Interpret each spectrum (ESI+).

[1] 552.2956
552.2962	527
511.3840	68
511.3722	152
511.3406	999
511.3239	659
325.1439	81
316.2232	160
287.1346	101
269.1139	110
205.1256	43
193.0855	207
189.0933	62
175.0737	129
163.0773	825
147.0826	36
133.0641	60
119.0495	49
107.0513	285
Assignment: Best ion formula, uncertain: C32H42NO7+. This scan alone may not settle the call. Much of the strong signal is not assigned to this ion. Elutes at 6.3 min.

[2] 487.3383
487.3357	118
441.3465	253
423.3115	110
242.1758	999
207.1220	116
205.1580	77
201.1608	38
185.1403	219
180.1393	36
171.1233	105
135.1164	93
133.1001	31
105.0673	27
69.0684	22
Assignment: Best ion formula, uncertain: C30H47O5+. This scan alone may not settle the call. Elutes at 6.3 min.

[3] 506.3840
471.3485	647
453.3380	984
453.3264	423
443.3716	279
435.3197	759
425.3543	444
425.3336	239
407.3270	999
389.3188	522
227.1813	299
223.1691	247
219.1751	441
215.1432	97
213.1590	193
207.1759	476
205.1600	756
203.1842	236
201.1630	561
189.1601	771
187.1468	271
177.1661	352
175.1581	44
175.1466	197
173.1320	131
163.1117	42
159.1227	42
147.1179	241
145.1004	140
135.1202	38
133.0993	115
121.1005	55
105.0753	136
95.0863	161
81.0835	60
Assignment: Composition C30H52NO5+; not identified further. Class: Prenol lipids. Elutes at 6.3 min.
Fragment ions: m/z 471.3485 C30H47O4+ (loss of H2O + NH3); m/z 453.3380 C30H45O3+ (loss of 2 H2O + NH3); m/z 389.3188 C29H41+ (loss of CH11NO5); m/z 227.1813 C17H23+; m/z 223.1691 C14H23O2+; m/z 219.1751 C15H23O+; m/z 215.1432 C15H19O+; m/z 207.1759 C14H23O+; m/z 205.1600 C14H21O+; m/z 201.1630 C15H21+; m/z 187.1468 C14H19+; m/z 173.1320 C13H17+; m/z 163.1117 C11H15O+; m/z 147.1179 C11H15+; m/z 145.1004 C11H13+; m/z 121.1005 C9H13+; m/z 95.0863 C7H11+

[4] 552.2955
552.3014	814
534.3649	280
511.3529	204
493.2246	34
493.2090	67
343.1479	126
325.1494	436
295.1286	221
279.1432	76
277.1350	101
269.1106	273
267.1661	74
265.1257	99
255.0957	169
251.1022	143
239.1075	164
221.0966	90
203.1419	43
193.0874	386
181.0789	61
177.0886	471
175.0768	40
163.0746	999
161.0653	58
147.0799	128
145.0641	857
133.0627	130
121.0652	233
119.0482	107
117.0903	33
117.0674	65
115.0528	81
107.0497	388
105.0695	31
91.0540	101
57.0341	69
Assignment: Best ion formula, uncertain: C32H42NO7+. Elutes at 6.3 min.
Fragment ions: m/z 552.3014 C32H42NO7+ (precursor); m/z 279.1432 C12H23O7+; m/z 239.1075 C16H15O2+; m/z 221.0966 C16H13O+; m/z 203.1419 C14H19O+; m/z 193.0874 C11H13O3+; m/z 175.0768 C11H11O2+; m/z 163.0746 C10H11O2+; m/z 147.0799 C10H11O+; m/z 145.0641 C10H9O+; m/z 121.0652 C8H9O+; m/z 119.0482 C8H7O+; m/z 107.0497 C7H7O+; m/z 91.0540 C7H7+; m/z 57.0341 C3H5O+

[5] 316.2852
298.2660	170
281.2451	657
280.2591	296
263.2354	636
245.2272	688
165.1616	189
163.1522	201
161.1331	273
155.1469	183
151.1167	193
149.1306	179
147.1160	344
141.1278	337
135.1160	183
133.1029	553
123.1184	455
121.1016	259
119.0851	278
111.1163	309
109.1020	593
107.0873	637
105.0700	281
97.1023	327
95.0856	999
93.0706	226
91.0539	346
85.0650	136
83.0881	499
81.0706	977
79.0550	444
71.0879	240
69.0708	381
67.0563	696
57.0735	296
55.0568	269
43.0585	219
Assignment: Likely formula C18H34O3 ([M+NH4]+, ion C18H38NO3+). Elutes at 6.4 min.
Fragment ions: m/z 263.2354 C18H31O+ (loss of 2 H2O + NH3); m/z 245.2272 C18H29+ (loss of H9NO3); m/z 161.1331 C12H17+ (loss of C6H21NO3); m/z 147.1160 C11H15+ (loss of C7H23NO3); m/z 141.1278 C9H17O+ (loss of C9H21NO2); m/z 135.1160 C10H15+ (loss of C8H23NO3); m/z 133.1029 C10H13+ (loss of C8H25NO3); m/z 123.1184 C9H15+ (loss of C9H23NO3); m/z 121.1016 C9H13+ (loss of C9H25NO3); m/z 119.0851 C9H11+ (loss of C9H27NO3); m/z 111.1163 C8H15+; m/z 109.1020 C8H13+; m/z 107.0873 C8H11+; m/z 105.0700 C8H9+; m/z 97.1023 C7H13+; m/z 95.0856 C7H11+; m/z 93.0706 C7H9+; m/z 91.0539 C7H7+; m/z 85.0650 C5H9O+; m/z 81.0706 C6H9+; m/z 79.0550 C6H7+; m/z 69.0708 C5H9+
Candidates for C18H34O3 [M+NH4]+, with the chance of each: FA 18:1+1O, CCCCCCCCC1OC1CCCCCCCC(=O)O, p=0.30; 10-Oxooctadecanoic acid, CCCCCCCCC(=O)CCCCCCCCC(=O)O, p=0.09; none of these, p=0.61

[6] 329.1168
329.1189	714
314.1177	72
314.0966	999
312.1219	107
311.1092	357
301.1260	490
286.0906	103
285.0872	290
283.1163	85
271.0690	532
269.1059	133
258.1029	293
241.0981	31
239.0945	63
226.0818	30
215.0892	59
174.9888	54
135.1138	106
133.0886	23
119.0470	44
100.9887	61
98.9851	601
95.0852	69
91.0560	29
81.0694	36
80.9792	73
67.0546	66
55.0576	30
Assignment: Best ion formula, uncertain: C22H17O3+. This scan alone may not settle the call. Elutes at 6.4 min.

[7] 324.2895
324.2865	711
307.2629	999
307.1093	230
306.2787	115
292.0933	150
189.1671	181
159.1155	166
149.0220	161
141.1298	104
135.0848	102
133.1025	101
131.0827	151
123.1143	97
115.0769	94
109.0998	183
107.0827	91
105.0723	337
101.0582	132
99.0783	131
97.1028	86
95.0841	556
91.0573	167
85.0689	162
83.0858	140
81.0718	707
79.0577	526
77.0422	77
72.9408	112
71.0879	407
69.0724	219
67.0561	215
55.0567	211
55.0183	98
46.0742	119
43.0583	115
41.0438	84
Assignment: Mass differences fit NH3 to 307.2629, H2O to 306.2787. Low-mass fragments fit 115.0769 C6H11O2+, 97.1028 C7H13+, 83.0858 C6H11+, 55.0183 C3H3O+. Formula: undetermined. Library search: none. Elutes at 6.4 min.

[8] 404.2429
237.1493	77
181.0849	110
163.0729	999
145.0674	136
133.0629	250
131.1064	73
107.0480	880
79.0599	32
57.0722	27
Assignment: Composition C23H34NO5+; not identified further. This scan alone may not settle the call. Much of the strong signal is not assigned to this ion. Elutes at 6.4 min.

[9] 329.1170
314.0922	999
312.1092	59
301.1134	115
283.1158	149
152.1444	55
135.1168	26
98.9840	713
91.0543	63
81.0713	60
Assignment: Likely formula C22H16O3 ([M+H]+, ion C22H17O3+). This scan alone may not settle the call. Elutes at 6.4 min.
Fragment ions: m/z 91.0543 C7H7+; m/z 81.0713 C6H9+

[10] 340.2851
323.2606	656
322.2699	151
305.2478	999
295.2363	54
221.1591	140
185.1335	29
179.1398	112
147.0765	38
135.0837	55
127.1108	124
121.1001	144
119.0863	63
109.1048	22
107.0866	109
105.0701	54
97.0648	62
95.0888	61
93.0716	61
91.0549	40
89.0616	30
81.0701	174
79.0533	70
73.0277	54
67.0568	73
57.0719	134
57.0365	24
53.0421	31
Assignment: Likely formula C20H34O3 ([M+NH4]+, ion C20H38NO3+). Elutes at 6.4 min.
Fragment ions: m/z 323.2606 C20H35O3+ (loss of NH3); m/z 305.2478 C20H33O2+ (loss of H2O + NH3); m/z 127.1108 C8H15O+; m/z 121.1001 C9H13+; m/z 119.0863 C9H11+; m/z 107.0866 C8H11+; m/z 105.0701 C8H9+; m/z 97.0648 C6H9O+; m/z 81.0701 C6H9+; m/z 79.0533 C6H7+; m/z 73.0277 C3H5O2+
Candidates for C20H34O3 [M+NH4]+, with the chance of each: CCCCCCc1ccc(CCCCCCCCCC(=O)O)o1 (in silico), p=0.05; 9-(5-hexyl-3-methylfuran-2-yl)nonanoic acid, CCCCCCc1cc(C)c(CCCCCCCCC(=O)O)o1, p=0.03; 9-(5-heptylfuran-2-yl)nonanoic acid, CCCCCCCc1ccc(CCCCCCCCC(=O)O)o1, p=0.03; none of these, p=0.89

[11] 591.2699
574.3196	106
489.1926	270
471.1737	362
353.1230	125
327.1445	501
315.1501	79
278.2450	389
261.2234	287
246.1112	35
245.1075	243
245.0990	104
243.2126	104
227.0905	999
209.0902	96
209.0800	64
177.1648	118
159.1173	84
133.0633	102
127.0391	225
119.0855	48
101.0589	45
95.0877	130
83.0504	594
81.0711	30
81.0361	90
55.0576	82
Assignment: Low-mass fragments fit 159.1173 C12H15+, 83.0504 C5H7O+. Formula: undetermined. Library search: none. Elutes at 6.4 min.

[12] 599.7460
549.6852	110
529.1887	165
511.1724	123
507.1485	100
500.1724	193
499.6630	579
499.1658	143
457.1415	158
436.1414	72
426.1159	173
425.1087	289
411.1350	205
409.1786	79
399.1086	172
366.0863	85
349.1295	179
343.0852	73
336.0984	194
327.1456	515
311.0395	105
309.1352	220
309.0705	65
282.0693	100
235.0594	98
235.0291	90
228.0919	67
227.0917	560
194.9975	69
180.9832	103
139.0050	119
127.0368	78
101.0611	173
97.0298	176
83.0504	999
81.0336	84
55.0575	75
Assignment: Low-mass fragments fit 101.0611 C5H9O2+, 97.0298 C5H5O2+, 83.0504 C5H7O+. Formula: undetermined. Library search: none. Elutes at 6.5 min.

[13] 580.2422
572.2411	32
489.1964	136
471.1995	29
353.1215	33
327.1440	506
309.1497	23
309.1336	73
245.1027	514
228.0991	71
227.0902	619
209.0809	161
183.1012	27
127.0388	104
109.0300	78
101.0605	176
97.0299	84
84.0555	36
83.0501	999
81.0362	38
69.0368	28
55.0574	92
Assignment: Low-mass fragments fit 97.0299 C5H5O2+. Candidate ion formulas, none certain: C28H38NO12+, score 0.15. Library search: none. Elutes at 6.5 min.

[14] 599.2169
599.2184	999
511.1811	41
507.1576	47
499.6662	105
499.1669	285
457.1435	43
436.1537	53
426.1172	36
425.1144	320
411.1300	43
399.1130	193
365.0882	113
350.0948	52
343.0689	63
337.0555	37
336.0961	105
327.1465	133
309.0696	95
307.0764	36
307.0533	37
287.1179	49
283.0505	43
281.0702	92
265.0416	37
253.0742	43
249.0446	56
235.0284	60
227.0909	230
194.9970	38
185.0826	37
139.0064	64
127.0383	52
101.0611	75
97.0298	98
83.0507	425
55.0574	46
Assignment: Low-mass fragments fit 101.0611 C5H9O2+, 97.0298 C5H5O2+, 83.0507 C5H7O+. Formula: undetermined. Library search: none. Elutes at 6.5 min.

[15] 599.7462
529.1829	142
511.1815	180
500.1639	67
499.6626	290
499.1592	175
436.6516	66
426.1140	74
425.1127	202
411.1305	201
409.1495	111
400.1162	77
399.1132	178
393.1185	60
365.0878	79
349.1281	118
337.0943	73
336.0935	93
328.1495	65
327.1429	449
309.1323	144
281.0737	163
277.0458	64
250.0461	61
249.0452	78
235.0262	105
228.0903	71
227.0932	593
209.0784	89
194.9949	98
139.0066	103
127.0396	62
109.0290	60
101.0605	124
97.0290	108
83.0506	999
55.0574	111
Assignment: Low-mass fragments fit 83.0506 C5H7O+. Formula: undetermined. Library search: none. Elutes at 6.5 min.

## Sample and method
Source given for the study: unidentified soil organisms
Instrument: TripleTOF 5600
Method: positive mode, TripleTOF 5600
Material: soil
Title: Nitrogen deposition soil samples
Repository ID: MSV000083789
